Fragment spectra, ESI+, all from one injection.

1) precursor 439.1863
72.081 476 C4H10N+
147.044 248 C9H7O2+
201.054 999 C12H9O3+
204.102 270 C12H14NO2+
205.106 86
256.060 674 C14H10NO4+
291.065 103 C18H11O4+
292.202 191
293.204 85
298.107 209 C17H16NO4+
323.091 513 C19H15O5+
422.160 348 C24H24NO6+ loss of NH3
423.162 56
439.187 686 C24H27N2O6+ precursor
Result: Ion C24H27N2O6+, likely [M+H]+ of C24H26N2O6; structure open. (p = 0.85). tR 3.0 min.

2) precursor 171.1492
68.997 56
72.045 547 C3H6NO+ loss of C6H13N
83.086 124 C6H11+ loss of C3H8N2O
89.071 762 C3H9N2O+ loss of C6H10
89.940 75
91.057 49
91.914 62
91.981 63
107.950 80
130.966 241
148.978 491
171.149 999 C9H19N2O+ precursor
Result: [M+H]+ of C9H18N2O; a weak lead is 3-Cyclohexyl-1,1-dimethylurea, CN(C)C(=O)NC1CCCCC1 or something close to it. (p = 0.64). tR 3.0 min.
Structure candidates for C9H18N2O [M+H]+, most likely first: 3-Cyclohexyl-1,1-dimethylurea, CN(C)C(=O)NC1CCCCC1, p=0.46; other, p=0.54

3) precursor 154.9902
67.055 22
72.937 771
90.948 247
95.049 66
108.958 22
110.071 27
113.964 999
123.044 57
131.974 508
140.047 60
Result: Reads as inorganic or metal-containing ion. (p = 0.80). tR 3.1 min.

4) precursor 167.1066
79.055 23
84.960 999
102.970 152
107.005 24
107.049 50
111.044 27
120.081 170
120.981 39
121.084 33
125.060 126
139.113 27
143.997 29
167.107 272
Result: Losses from the precursor: C3H6 to 125.060. Fragments with one fitting formula: 125.060 C7H9O2+, 120.081 C8H10N+, 107.049 C7H7O+. tR 3.1 min.

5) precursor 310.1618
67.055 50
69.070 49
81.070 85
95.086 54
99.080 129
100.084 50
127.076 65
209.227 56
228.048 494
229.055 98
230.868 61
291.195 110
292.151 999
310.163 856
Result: Losses from the precursor: H2O to 292.151. Fragments with one fitting formula: 99.080 C6H11O+, 95.086 C7H11+, 81.070 C6H9+. tR 3.1 min.

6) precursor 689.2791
148.037 160 C6H7NNaO2+
179.055 760 C6H11O6+
213.123 211 C10H17N2O3+
221.066 199 C8H13O7+
227.056 83
316.118 80 C17H18NO5+
319.106 175 C17H16N2NaO3+
345.142 183
360.107 143
361.115 999
362.121 163
393.142 164
517.181 86
657.254 164 C33H38N4NaO9+ loss of CH4O
Result: Best ion formula, uncertain: C34H42N4NaO10+. (p = 0.59). tR 3.2 min.
Structure candidates for C34H42N4O10 [M+Na]+, most likely first: COC(=O)C1C(=O)c2c([nH]c(CC3NC(=O)C(C)=C3CCO)c2C)C1c1[nH]c(CC2NC(=O)C(C(O)CO)=C2C)c(C)c1CCC(=O)O (in silico), p=0.14; other, p=0.86

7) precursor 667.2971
140.071 92 C7H10NO2+
164.071 193 C9H10NO2+
166.086 302 C9H12NO2+
309.122 185 C15H19NO6+•
311.137 288 C15H21NO6+•
337.118 999 C19H17N2O4+
338.124 304
339.134 208 C19H19N2O4+
369.147 285 C23H19N3O2+•
370.154 89 C23H20N3O2+
371.161 83 C20H23N2O5+
452.217 159 C25H30N3O5+
478.198 168 C26H28N3O6+
510.223 242 C27H32N3O7+
Result: Best ion formula, uncertain: C34H43N4O10+. (p = 0.72). tR 3.2 min.

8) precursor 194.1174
58.066 156 C3H8N+
107.049 21
135.044 633 C8H7O2+ loss of C3H9N
137.177 15
194.118 999 C11H16NO2+ precursor
Result: Tentatively (4-carboxyphenyl)methyl-trimethylazanium, C[N+](C)(C)Cc1ccc(C(=O)O)cc1 (C11H16NO2, [M]+). (p = 0.58). tR 3.3 min.
Structure candidates for C11H16NO2 [M]+, most likely first: (4-carboxyphenyl)methyl-trimethylazanium, C[N+](C)(C)Cc1ccc(C(=O)O)cc1, p=0.58; (3-carboxyphenyl)methyl-trimethylazanium, C[N+](C)(C)Cc1cccc(C(=O)O)c1, p=0.06; other, p=0.36

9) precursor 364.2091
66.057 22
93.027 25
101.941 24
233.115 49 C12H18NaO3+
251.125 144 C12H20NaO4+
346.199 298 C18H29NNaO4+ loss of H2O
364.210 999 C18H31NNaO5+ precursor
Result: Ion C18H31NNaO5+, likely [M+Na]+ of C18H31NO5; structure open. (p = 0.79). tR 3.3 min.

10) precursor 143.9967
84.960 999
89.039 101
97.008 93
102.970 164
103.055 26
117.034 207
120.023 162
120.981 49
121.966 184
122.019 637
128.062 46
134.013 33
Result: Reads as inorganic or metal-containing ion. This scan alone may not settle the call. (p = 0.78). tR 3.3 min.

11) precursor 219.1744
178.072 44
203.143 175 C14H19O+ loss of CH4
219.174 999 C15H23O+ precursor
Result: Ion formula C15H23O+; adduct and structure open. This scan alone may not settle the call. (p = 0.97). tR 3.4 min.
Structure candidates for C15H24O2 [M+H-H2O]+, most likely first: 3,5-Di-tert-butyl-4-hydroxybenzyl alcohol, CC(C)(C)c1cc(CO)cc(C(C)(C)C)c1O, p=0.14; Geranyl tiglate, CC=C(C)C(=O)OCC=C(C)CCC=C(C)C, p=0.05; other, p=0.81

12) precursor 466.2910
59.017 63
110.071 924 C5H8N3+
156.076 999 C6H10N3O2+
217.077 66
466.289 575 C24H40N3O6+ precursor
Result: Best ion formula, uncertain: C24H40N3O6+. Class: Carboxylic acids and derivatives. This scan alone may not settle the call. (p = 0.78). tR 3.4 min.

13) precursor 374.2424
60.081 277 C3H10N+
69.070 229 C5H9+
71.049 84 C4H7O+
85.029 397 C4H5O2+
93.070 92 C7H9+
97.065 105 C6H9O+
107.085 74 C8H11+
110.071 236 C5H8N3+
135.117 645 C10H15+
153.128 333 C10H17O+
156.077 878 C6H10N3O2+
171.139 166 C10H19O2+
219.175 999 C15H23O+
297.169 288
Result: Ion C21H32N3O3+, likely [M+H]+ of C21H31N3O3; structure open. Class: Carboxylic acids and derivatives. This scan alone may not settle the call. (p = 0.86). tR 3.4 min.
Structure candidates for C21H31N3O3 [M+H]+, most likely first: CC(C)(C)c1cc(CNC(Cc2cnc[nH]2)C(=O)O)cc(C(C)(C)C)c1O (in silico), p=0.16; other, p=0.84

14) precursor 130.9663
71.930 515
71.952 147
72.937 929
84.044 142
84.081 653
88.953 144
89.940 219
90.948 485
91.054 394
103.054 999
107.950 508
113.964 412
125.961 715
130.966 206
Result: Reads as inorganic or metal-containing ion. (p = 0.80). tR 3.5 min.

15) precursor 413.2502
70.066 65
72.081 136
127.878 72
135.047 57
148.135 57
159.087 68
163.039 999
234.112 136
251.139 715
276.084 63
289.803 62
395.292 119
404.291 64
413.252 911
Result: Fragments with one fitting formula: 72.081 C4H10N+, 70.066 C4H8N+. tR 3.5 min.

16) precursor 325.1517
78.955 20
91.914 36
146.058 182 C7H9NNaO+
184.073 36
202.084 999 C10H13NNaO2+
281.162 40
316.277 22
325.152 209 C17H22N2NaO3+ precursor
Result: Ion C17H22N2NaO3+, likely [M+Na]+ of C17H22N2O3; structure open. (p = 0.73). tR 3.6 min.

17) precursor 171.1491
61.904 60
72.045 634 C3H6NO+ loss of C6H13N
83.085 245 C6H11+ loss of C3H8N2O
89.071 999 C3H9N2O+ loss of C6H10
97.101 58 C7H13+ loss of C2H6N2O
129.069 67
130.967 130
143.086 89
146.135 64
148.977 434
171.149 919 C9H19N2O+ precursor
Result: Tentatively 3-Cyclohexyl-1,1-dimethylurea, CN(C)C(=O)NC1CCCCC1 (C9H18N2O, [M+H]+). (p = 0.55). tR 3.6 min.
Structure candidates for C9H18N2O [M+H]+, most likely first: 3-Cyclohexyl-1,1-dimethylurea, CN(C)C(=O)NC1CCCCC1, p=0.55; other, p=0.45

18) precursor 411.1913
72.081 30
75.065 22
89.108 26
145.029 214 C9H5O2+
147.044 434 C9H7O2+
162.124 24
163.148 24
177.055 999 C10H9O3+
178.058 28
218.118 50 C13H16NO2+
235.144 258 C13H19N2O2+
265.155 207 C14H21N2O3+
317.734 29
367.115 102
Result: Tentatively COc1cc(C=CC(=O)NCCCCNC(=O)C=Cc2ccc(O)cc2)ccc1O (C23H26N2O5, [M+H]+). Class: Cinnamic acids and derivatives. (p = 0.52). tR 3.7 min.
Structure candidates for C23H26N2O5 [M+H]+, most likely first: COc1cc(C=CC(=O)NCCCCNC(=O)C=Cc2ccc(O)cc2)ccc1O, p=0.52; Coumaroyl feruloylputrescine, COc1cc(C=CC(=O)N(CCCCN)C(=O)C=Cc2ccc(O)cc2)ccc1O, p=0.06; other, p=0.42

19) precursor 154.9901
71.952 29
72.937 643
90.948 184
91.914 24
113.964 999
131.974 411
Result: Reads as inorganic or metal-containing ion. (p = 0.80). tR 3.8 min.

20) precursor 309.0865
206.084 55
263.082 999 C16H11N2O2+ loss of CH2O2
264.085 63
281.092 453 C16H13N2O3+ loss of CO
282.095 38
309.087 940 C17H13N2O4+ precursor
Result: [M+H]+ of C17H12N2O4, probably Flazin, O=C(O)c1cc2c([nH]c3ccccc32)c(-c2ccc(CO)o2)n1. (p = 0.75). tR 3.8 min.
Structure candidates for C17H12N2O4 [M+H]+, most likely first: Flazin, O=C(O)c1cc2c([nH]c3ccccc32)c(-c2ccc(CO)o2)n1, p=0.75; other, p=0.25

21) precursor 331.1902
169.102 42 C13H13+
173.097 53 C12H13O+
199.112 35
209.133 66 C16H17+
211.112 468 C15H15O+
211.148 43 C16H19+
225.128 37
249.163 60
267.174 999 C19H23O+ loss of CH2O2 + H2O
268.178 41
285.185 445 C19H25O2+ loss of CH2O2
287.080 36
313.181 54 C20H25O3+ loss of H2O
331.192 246 C20H27O4+ precursor
Result: [M+H]+ of C20H26O4; a weak lead is 15-Hydroxy-7-oxodehydroabietic acid, CC(C)(O)c1ccc2c(c1)C(=O)CC1C(C)(C(=O)O)CCCC21C or something close to it. Class: Prenol lipids. (p = 0.65). tR 3.8 min.
Structure candidates for C20H26O4 [M+H]+, most likely first: 15-Hydroxy-7-oxodehydroabietic acid, CC(C)(O)c1ccc2c(c1)C(=O)CC1C(C)(C(=O)O)CCCC21C, p=0.24; C=C(CO)c1ccc2c(c1)C(O)CC1C(C)(C(=O)O)CCCC21C, p=0.12; other, p=0.64

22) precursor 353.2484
81.071 101 C6H9+
109.102 80 C8H13+
157.101 106 C12H13+
197.134 74 C15H17+
211.148 127 C16H19+
242.098 71
269.191 82 C19H25O+ loss of C5H8O
298.745 72
335.238 91 C24H31O+ loss of H2O
353.250 999 C24H33O2+ precursor
Result: Ion formula C24H33O2+; adduct and structure open. This scan alone may not settle the call. (p = 0.94). tR 3.9 min.

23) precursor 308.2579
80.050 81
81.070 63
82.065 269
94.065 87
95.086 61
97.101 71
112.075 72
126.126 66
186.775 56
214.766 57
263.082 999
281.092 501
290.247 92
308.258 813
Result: Ion formula C19H34NO2+; adduct and structure open. This scan alone may not settle the call. Much of the strong signal is not assigned to this ion. tR 3.9 min.

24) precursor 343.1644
82.997 40
91.913 91
136.076 176 C8H10NO+
164.071 231 C9H10NO2+
180.102 50 C10H14NO2+
187.112 47 C13H15O+
300.089 57
343.165 999 C19H23N2O4+ precursor
Result: Best ion formula, uncertain: C19H23N2O4+. (p = 0.59). tR 3.9 min.

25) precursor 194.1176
58.066 183 C3H8N+
135.044 595 C8H7O2+ loss of C3H9N
194.118 999 C11H16NO2+ precursor
Result: Tentatively (4-carboxyphenyl)methyl-trimethylazanium, C[N+](C)(C)Cc1ccc(C(=O)O)cc1 (C11H16NO2, [M]+). (p = 0.58). tR 3.9 min.
Structure candidates for C11H16NO2 [M]+, most likely first: (4-carboxyphenyl)methyl-trimethylazanium, C[N+](C)(C)Cc1ccc(C(=O)O)cc1, p=0.58; (3-carboxyphenyl)methyl-trimethylazanium, C[N+](C)(C)Cc1cccc(C(=O)O)c1, p=0.06; other, p=0.36

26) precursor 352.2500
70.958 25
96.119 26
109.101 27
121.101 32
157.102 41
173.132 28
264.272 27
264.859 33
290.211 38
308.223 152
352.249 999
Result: Fragments with one fitting formula: 121.101 C9H13+, 109.101 C8H13+. tR 3.9 min.

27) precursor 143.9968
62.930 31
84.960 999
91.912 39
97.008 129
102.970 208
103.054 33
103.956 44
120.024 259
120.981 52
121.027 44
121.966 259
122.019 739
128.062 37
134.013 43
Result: Reads as inorganic or metal-containing ion. This scan alone may not settle the call. (p = 0.78). tR 3.9 min.

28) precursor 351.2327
95.086 53 C7H11+
119.086 60 C9H11+
171.118 48 C13H15+
195.117 55 C15H15+
199.147 65 C15H19+
209.133 994 C16H17+
223.149 59 C17H19+
227.143 189 C16H19O+
250.172 58
271.060 139
293.190 61 C21H25O+ loss of C3H6O
315.210 52 C24H27+ loss of 2 H2O
333.221 309 C24H29O+ loss of H2O
351.234 999 C24H31O2+ precursor
Result: Best ion formula, uncertain: C24H31O2+. Possibly formed in the source. (p = 0.73). tR 4.0 min.

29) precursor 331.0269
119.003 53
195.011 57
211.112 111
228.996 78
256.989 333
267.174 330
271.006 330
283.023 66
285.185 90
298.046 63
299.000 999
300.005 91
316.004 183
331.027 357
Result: Losses from the precursor: CH4O to 299.000, C2H4O2 to 271.006. tR 4.0 min.

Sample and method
Species: Mus musculus
MS platform: Q Exactive
Study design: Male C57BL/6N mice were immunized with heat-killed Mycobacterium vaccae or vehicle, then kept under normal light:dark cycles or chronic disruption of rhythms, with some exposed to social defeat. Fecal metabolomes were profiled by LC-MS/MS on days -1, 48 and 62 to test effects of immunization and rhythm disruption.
Sample: material: feces; latitude and longitude as deposited: 40.10 N, 107.25 W; treatment: heat-killed Mycobacterium vaccae immunization (vs vehicle); setting: normal light:dark cycle; method: C18 reverse phase, positive mode, Q Exactive; time: day 62; social defeat: SHC; strain: C57BL/6N
Study: ONR Primary - Stool
Accession: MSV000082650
